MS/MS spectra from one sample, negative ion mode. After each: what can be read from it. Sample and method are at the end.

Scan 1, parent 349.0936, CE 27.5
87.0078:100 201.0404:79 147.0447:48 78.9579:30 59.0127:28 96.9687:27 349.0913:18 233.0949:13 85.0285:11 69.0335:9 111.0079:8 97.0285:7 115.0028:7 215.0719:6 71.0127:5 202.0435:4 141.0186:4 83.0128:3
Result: Composition C17H17O8-; not identified further.

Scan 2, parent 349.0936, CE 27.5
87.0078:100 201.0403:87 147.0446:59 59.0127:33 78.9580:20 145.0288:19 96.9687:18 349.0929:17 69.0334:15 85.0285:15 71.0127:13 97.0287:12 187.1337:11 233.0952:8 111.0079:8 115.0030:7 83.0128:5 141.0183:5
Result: Main product ions: 201.0403 C8H9O6-, 147.0446 C9H7O2-. Composition C17H17O8-; not identified further.

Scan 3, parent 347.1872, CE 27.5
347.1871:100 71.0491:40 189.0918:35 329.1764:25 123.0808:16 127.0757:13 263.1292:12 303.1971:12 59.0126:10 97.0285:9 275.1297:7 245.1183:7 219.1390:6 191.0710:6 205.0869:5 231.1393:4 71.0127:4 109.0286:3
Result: Precursor loses H2O to 329.1764, CO2 to 303.1971. Composition C20H27O5-; not identified further. Confidence 0.98.

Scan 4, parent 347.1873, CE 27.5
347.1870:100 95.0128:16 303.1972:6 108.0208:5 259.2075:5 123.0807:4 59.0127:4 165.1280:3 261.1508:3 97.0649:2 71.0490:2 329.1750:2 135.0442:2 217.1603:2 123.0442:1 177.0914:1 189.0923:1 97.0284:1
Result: Precursor loses CO2 to 303.1972. Best ion formula, uncertain: C20H27O5-.

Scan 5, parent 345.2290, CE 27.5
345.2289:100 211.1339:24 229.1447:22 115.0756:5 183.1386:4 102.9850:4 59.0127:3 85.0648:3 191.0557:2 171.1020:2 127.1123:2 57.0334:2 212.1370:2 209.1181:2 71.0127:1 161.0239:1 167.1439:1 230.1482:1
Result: Candidate ion formulas, none certain: C18H33O6- (30% of fragment height). Top candidate: [M-H]- of C18H34O6. Under C18H33O6-: main product ions: 229.1447 C12H21O4-, 211.1339 C12H19O3-, 191.0557 C7H11O6-, 183.1386 C11H19O2-, 167.1439 C11H19O-, 127.1123 C8H15O-. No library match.

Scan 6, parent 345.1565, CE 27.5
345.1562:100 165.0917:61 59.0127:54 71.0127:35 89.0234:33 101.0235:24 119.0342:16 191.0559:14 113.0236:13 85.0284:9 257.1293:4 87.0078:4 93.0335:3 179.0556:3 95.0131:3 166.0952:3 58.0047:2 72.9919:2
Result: Candidate ion formulas, none certain: C17H21N4O4- (86% of fragment height). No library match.

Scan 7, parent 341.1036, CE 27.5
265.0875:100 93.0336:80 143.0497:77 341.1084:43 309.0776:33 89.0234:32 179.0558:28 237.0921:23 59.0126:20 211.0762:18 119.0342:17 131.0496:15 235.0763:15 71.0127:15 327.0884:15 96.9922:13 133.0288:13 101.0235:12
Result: Precursor loses CH4O to 309.0776. No confident formula. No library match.

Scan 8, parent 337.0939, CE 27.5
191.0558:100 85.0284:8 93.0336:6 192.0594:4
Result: No confident formula. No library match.

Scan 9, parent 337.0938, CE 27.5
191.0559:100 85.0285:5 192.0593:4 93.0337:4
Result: Likely formula C16H18O8 ([M-H]-, ion C16H17O8-). Confidence 0.86.
Ranked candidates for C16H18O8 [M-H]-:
- O=C(C=Cc1ccc(O)cc1)OC1CC(O)(C(=O)O)CC(O)C1O 30%
- O=C(C=Cc1ccc(O)cc1)OC1(C(=O)O)CC(O)C(O)C(O)C1 17%
- O=C(C=Cc1ccc(O)cc1)OC(=O)C1(O)CC(O)C(O)C(O)C1 12%
- other 41%

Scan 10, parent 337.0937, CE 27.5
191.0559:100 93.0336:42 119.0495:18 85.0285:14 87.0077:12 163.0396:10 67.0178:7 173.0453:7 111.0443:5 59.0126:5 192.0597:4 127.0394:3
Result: No confident formula. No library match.

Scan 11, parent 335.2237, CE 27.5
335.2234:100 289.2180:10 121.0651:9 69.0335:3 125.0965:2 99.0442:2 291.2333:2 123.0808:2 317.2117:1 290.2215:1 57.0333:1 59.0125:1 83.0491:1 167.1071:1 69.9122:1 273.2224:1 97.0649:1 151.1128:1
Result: Precursor loses CO2 to 291.2333, CH2O2 to 289.2180. Best ion formula, uncertain: C20H31O4-.

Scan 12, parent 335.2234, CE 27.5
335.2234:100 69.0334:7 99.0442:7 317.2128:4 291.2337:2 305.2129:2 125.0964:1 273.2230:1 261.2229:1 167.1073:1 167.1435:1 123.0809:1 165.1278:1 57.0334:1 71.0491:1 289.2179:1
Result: Precursor loses H2O to 317.2128, CH2O to 305.2129, CO2 to 291.2337, C2H2O3 to 261.2229. Composition C20H31O4-; not identified further.

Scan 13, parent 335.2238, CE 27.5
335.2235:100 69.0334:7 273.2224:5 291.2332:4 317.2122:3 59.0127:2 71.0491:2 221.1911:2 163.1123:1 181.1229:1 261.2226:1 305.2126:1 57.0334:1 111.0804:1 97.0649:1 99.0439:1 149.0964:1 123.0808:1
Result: Peaks explained: 317.2122 C20H29O3-, 291.2332 C19H31O2-, 273.2224 C19H29O-, 221.1911 C15H25O-. Composition C20H31O4-; not identified further. Confidence 1.00.

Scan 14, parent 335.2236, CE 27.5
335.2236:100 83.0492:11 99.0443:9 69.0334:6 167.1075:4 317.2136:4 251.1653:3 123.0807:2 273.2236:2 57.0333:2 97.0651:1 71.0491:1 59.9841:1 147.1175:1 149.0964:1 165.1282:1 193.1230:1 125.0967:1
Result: Precursor loses H2O to 317.2136. Assigned ions: 317.2136 C20H29O3-, 273.2236 C19H29O-, 251.1653 C15H23O3-, 167.1075 C10H15O2-, 165.1282 C11H17O-, 147.1175 C11H15-. Composition C20H31O4-; not identified further.

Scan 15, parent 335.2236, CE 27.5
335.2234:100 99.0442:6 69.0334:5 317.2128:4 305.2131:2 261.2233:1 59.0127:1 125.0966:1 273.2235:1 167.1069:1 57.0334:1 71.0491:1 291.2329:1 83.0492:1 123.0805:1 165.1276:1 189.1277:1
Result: Precursor loses H2O to 317.2128, CH2O to 305.2131, C2H2O3 to 261.2233. Fragment formulas: 317.2128 C20H29O3-, 305.2131 C19H29O3-, 291.2329 C19H31O2-, 273.2235 C19H29O-, 261.2233 C18H29O-, 125.0966 C8H13O-. Composition C20H31O4-; not identified further.

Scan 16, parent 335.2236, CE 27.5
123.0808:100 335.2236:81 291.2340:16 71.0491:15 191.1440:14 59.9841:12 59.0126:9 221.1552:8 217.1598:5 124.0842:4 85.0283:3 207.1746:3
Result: Precursor loses CO2 to 291.2340. Best ion formula, uncertain: C20H31O4-. Confidence 0.59.

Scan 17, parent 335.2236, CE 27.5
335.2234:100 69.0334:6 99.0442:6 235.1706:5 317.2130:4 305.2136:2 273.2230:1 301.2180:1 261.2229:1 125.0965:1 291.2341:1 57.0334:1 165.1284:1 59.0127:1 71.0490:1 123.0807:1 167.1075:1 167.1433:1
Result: Precursor loses H2O to 317.2130, CH2O to 305.2136, CO2 to 291.2341, C2H2O3 to 261.2229. Composition C20H31O4-; not identified further. Confidence 1.00.

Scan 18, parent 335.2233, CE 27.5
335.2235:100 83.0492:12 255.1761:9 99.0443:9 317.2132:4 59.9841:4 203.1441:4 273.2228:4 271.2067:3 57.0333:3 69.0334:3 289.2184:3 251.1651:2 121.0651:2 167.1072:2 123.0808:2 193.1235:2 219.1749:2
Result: Precursor loses H2O to 317.2132, CH2O2 to 289.2184, CH2O2 + H2O to 271.2067. Composition C20H31O4-; not identified further.

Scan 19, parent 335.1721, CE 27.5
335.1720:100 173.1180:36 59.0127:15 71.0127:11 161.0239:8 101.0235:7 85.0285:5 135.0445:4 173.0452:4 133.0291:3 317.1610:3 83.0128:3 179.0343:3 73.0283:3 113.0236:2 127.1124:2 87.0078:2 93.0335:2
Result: Candidate ion formulas, none certain: C16H23N4O4- (89% of fragment height). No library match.

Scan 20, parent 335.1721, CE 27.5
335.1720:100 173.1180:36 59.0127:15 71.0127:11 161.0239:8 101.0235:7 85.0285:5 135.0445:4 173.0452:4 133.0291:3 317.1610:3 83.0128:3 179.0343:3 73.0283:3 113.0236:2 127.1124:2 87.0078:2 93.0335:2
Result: Candidate ion formulas, none certain: C16H23N4O4- (89% of fragment height). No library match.

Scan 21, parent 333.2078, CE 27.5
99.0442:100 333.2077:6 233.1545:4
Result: Composition C20H29O4-; not identified further.

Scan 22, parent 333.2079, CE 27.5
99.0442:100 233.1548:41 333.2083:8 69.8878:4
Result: Composition C20H29O4-; not identified further.

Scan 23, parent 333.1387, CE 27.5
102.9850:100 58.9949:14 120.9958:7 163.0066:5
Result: Candidate ion formulas, none certain: C16H21N4O2S- (68% of fragment height). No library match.

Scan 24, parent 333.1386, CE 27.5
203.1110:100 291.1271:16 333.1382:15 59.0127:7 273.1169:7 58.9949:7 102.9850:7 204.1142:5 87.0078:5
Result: Candidate ion formulas, none certain: C16H21N4O2S- (63% of fragment height). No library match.

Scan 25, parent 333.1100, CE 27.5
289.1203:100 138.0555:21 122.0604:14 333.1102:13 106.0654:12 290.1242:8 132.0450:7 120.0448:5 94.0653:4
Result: Precursor loses CO2 to 289.1203. No confident formula. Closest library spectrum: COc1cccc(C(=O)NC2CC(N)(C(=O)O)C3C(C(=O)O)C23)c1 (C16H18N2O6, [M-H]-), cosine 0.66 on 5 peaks; too weak to name it.

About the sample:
Source given for the study: Solidago canadensis
MS platform: Q Exactive
Study: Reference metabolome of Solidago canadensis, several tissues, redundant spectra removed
